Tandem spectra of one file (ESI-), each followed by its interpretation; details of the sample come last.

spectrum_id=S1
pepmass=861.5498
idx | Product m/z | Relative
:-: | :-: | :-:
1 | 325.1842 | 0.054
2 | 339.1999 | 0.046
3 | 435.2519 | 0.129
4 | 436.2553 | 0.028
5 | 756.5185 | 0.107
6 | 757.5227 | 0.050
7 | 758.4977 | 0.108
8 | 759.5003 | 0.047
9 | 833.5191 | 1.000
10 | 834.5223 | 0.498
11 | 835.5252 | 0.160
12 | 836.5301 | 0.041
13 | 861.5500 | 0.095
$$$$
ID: Tentatively the lipid PI 36:2 (C45H83O13P, [M-H]-).
Peaks:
861.5500 C45H82O13P- (precursor)
833.5191 C43H78O13P- loss of C2H4
435.2519 C21H40O7P-

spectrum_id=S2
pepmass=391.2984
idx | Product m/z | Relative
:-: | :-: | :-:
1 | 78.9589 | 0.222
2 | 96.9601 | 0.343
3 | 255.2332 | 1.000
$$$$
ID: Ion C22H44ClO3-, likely [M+Cl]- of C22H44O3; structure open. Class: Fatty Acyls. This ion alone may not settle the call.
Peaks:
255.2332 C16H31O2-
78.9589 CClO2-

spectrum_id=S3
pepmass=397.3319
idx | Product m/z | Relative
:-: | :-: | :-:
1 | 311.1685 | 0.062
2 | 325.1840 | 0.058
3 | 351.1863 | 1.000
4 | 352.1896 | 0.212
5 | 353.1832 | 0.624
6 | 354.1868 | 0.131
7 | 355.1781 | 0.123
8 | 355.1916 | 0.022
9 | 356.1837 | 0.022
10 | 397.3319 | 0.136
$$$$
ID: Composition C24H45O4-; not identified further. This scan alone may not settle the call. Much of the strong signal is not assigned to this ion.

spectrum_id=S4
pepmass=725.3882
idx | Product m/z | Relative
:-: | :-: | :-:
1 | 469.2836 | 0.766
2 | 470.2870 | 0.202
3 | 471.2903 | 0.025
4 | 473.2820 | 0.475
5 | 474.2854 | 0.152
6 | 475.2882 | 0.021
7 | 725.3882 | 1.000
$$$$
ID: Composition C34H62O14P-; not identified further. This scan alone may not settle the call.

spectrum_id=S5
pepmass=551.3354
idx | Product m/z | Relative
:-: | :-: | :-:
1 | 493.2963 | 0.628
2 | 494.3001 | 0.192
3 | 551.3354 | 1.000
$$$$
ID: Composition C27H52O9P-; not identified further. This scan alone may not settle the call.

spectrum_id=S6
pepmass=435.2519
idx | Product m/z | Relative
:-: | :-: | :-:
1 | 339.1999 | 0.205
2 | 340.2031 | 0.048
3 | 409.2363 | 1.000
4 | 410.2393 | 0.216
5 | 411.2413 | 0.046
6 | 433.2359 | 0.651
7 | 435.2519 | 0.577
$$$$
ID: Composition C21H40O7P-; not identified further. This scan alone may not settle the call.

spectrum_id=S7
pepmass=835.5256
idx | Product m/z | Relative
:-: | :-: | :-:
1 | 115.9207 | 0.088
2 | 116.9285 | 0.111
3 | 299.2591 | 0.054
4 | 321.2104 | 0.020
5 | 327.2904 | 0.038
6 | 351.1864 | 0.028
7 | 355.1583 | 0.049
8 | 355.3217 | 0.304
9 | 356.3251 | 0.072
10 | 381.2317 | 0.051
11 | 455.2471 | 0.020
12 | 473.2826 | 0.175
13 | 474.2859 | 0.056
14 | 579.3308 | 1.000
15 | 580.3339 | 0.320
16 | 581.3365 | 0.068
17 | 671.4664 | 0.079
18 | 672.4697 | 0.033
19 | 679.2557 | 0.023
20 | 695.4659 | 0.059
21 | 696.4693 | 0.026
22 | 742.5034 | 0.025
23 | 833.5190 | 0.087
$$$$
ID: Probably PI 34:2, C43H79O13P, as [M-H]-. What was isolated is the M+2 isotope of that ion.

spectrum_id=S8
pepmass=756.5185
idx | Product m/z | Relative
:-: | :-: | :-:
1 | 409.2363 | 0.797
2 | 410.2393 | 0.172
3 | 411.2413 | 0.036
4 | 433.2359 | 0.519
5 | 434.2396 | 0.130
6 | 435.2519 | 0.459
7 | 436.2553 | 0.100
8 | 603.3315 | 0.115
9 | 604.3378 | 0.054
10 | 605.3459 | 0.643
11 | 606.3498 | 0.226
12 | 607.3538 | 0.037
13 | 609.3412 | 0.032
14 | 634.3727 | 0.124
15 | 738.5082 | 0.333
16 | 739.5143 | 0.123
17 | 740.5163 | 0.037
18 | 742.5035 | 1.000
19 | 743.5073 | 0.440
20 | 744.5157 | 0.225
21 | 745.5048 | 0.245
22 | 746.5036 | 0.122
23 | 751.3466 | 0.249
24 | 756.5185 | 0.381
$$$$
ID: Best ion formula, uncertain: C41H75NO9P-.
Peaks:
756.5185 C41H75NO9P- (precursor)
742.5035 C40H73NO9P- loss of CH2
738.5082 C41H73NO8P- loss of H2O
435.2519 C21H40O7P-
433.2359 C21H38O7P-
409.2363 C19H38O7P-

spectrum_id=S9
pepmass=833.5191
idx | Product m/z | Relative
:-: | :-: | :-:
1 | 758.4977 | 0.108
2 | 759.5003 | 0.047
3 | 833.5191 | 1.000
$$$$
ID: Ion C43H78O13P-, likely [M-H]- of C43H79O13P; structure open. Class: Glycerophospholipids. This scan alone may not settle the call.

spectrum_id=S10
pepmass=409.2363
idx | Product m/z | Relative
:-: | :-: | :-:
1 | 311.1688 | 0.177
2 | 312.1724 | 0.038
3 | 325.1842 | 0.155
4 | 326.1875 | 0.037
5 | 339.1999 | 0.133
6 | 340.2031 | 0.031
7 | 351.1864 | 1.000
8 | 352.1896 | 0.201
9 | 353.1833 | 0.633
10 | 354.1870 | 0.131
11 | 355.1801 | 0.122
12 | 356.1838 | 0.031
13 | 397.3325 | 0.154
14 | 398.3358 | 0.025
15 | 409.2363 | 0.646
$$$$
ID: Composition C19H38O7P-; not identified further. This scan alone may not settle the call. Much of the strong signal is not assigned to this ion.

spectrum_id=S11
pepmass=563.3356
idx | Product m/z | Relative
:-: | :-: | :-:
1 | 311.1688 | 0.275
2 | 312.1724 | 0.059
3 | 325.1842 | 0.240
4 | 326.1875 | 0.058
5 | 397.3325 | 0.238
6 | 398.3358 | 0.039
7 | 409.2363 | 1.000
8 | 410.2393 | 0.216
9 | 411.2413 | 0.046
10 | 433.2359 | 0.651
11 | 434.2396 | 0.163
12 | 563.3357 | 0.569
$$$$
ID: Probably PA 25:1;O, C28H53O9P, as [M-H]-. This scan alone may not settle the call.
Peaks:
563.3357 C28H52O9P- (precursor)
433.2359 C21H38O7P-
409.2363 C19H38O7P-
397.3325 C24H45O4-

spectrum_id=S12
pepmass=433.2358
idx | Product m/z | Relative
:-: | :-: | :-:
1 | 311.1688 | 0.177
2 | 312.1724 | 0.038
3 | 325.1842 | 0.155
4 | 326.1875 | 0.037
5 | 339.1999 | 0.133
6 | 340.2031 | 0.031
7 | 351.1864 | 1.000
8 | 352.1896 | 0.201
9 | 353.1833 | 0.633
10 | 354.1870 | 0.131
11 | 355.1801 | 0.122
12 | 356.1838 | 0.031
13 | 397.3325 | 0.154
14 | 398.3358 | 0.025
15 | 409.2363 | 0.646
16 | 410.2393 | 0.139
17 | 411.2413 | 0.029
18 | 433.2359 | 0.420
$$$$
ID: Composition C21H38O7P-; not identified further. This scan alone may not settle the call. Much of the strong signal is not assigned to this ion.

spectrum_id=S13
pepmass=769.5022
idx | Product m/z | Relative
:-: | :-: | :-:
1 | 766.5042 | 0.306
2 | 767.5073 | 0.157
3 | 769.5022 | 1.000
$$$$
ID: Composition C42H74O10P-; not identified further. This scan alone may not settle the call.

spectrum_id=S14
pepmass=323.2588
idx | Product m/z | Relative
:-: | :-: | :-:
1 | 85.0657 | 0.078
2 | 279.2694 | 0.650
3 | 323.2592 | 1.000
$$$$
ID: Ion C20H35O3-, likely [M-H]- of C20H36O3; structure open.
Peaks:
323.2592 C20H35O3- (precursor)
279.2694 C19H35O- loss of CO2
85.0657 C5H9O-

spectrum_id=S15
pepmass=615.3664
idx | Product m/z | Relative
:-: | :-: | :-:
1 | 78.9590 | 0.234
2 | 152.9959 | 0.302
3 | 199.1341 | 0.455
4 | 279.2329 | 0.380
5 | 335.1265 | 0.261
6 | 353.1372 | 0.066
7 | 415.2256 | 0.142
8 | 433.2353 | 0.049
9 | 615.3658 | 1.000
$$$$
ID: Best ion formula, uncertain: C32H56O9P-.
Peaks:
615.3658 C32H56O9P- (precursor)
433.2353 C21H38O7P-
415.2256 C21H36O6P-
353.1372 C14H26O8P-
335.1265 C14H24O7P-
279.2329 C18H31O2-
199.1341 C11H19O3-
152.9959 C3H6O5P-
78.9590 O3P-
